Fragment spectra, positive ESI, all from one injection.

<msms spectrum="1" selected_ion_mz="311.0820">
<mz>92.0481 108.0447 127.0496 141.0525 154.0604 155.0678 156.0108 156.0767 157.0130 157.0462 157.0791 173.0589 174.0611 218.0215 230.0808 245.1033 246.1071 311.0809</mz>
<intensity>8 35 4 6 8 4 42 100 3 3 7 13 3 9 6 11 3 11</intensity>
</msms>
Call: [M+H]+ of C12H14N4O4S, probably Sulfadimethoxine, COc1cc(NS(=O)(=O)c2ccc(N)cc2)nc(OC)n1. Class: Benzene and substituted derivatives. RT 291 s.
Structure candidates for C12H14N4O4S [M+H]+, most likely first: Sulfadimethoxine, COc1cc(NS(=O)(=O)c2ccc(N)cc2)nc(OC)n1: 0.79; sulphamoprine, COc1cc(OC)nc(NS(=O)(=O)c2ccc(N)cc2)n1: 0.09; Sulfadoxine, COc1ncnc(NS(=O)(=O)c2ccc(N)cc2)c1OC: 0.05; other: 0.07
Assigned peaks: 92.0481 C6H6N+ (piece *c1ccc(N)cc1); 108.0447 C6H6NO+; 154.0604 C6H8N3O2+ (piece *Nc1cc(OC)nc(OC)n1); 156.0108 C6H6NO2S+ (piece *S(=O)(=O)c1ccc(N)cc1); 156.0767 C6H10N3O2+ (piece *Nc1cc(OC)nc(OC)n1); 245.1033 C12H13N4O2+ loss of H2O2S; 311.0809 C12H15N4O4S+ precursor

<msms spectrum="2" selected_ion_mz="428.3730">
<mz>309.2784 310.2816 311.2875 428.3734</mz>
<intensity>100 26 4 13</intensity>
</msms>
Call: [M]+ of C25H50NO4; a weak lead is CCCCCCCCC=CCCCCCCCC(=O)OCC[N+](C)(CCO)CCO or something close to it. RT 500 s.
Structure candidates for C25H50NO4 [M]+, most likely first: CCCCCCCCC=CCCCCCCCC(=O)OCC[N+](C)(CCO)CCO: 0.59; other: 0.41
Assigned peaks: 309.2784 C20H37O2+; 428.3734 C25H50NO4+ precursor

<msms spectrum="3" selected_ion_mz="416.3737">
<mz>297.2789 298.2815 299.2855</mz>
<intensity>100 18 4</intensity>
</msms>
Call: Best ion formula, uncertain: C24H50NO4+. RT 507 s.
Structure candidates for C24H50NO4 [M]+, most likely first: CCCCCCCCCCCCCCCCC(=O)OCC[N+](C)(CCO)CCO (in silico): 0.11; other: 0.89
Assigned peaks: 297.2789 C19H37O2+

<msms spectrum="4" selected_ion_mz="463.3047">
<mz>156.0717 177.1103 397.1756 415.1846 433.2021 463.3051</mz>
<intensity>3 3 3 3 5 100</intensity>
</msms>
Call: The ion is C25H44NaO6+. Another ion of the same compound would help confirm this. RT 514 s.

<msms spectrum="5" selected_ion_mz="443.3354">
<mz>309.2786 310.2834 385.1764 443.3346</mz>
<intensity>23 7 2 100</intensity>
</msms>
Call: Ion C23H48NaO6+, likely [M+Na]+ of C23H48O6; structure open. Another ion of the same compound would help confirm this. RT 533 s.

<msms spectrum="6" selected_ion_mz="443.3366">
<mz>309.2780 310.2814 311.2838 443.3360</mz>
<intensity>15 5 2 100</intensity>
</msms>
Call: Ion C23H48NaO6+, likely [M+Na]+ of C23H48O6; structure open. Another ion of the same compound would help confirm this. RT 535 s.

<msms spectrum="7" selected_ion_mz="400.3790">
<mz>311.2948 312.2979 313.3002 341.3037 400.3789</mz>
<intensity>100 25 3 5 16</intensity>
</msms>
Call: Best ion formula, uncertain: C24H50NO3+. RT 547 s.
Structure candidates for C24H50NO3 [M]+, most likely first: 2-hydroxyethyl-dimethyl-(2-octadecanoyloxyethyl)azanium, CCCCCCCCCCCCCCCCCC(=O)OCC[N+](C)(C)CCO: 0.45; other: 0.55
Assigned peaks: 311.2948 C20H39O2+ loss of C4H11NO; 341.3037 C21H41O3+ loss of C3H9N; 400.3789 C24H50NO3+ precursor

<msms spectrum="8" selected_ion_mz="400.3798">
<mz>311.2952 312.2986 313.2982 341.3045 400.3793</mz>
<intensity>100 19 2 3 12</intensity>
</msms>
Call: [M]+ of C24H50NO3; a weak lead is 2-hydroxyethyl-dimethyl-(2-octadecanoyloxyethyl)azanium, CCCCCCCCCCCCCCCCCC(=O)OCC[N+](C)(C)CCO or something close to it. RT 550 s.
Structure candidates for C24H50NO3 [M]+, most likely first: 2-hydroxyethyl-dimethyl-(2-octadecanoyloxyethyl)azanium, CCCCCCCCCCCCCCCCCC(=O)OCC[N+](C)(C)CCO: 0.59; other: 0.41
Assigned peaks: 311.2952 C20H39O2+ loss of C4H11NO; 400.3793 C24H50NO3+ precursor

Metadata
Study organism: Homo sapiens
Instrument: maXis
Material: child mattress dust
Health: no asthma
Dataset: Mattress Dust
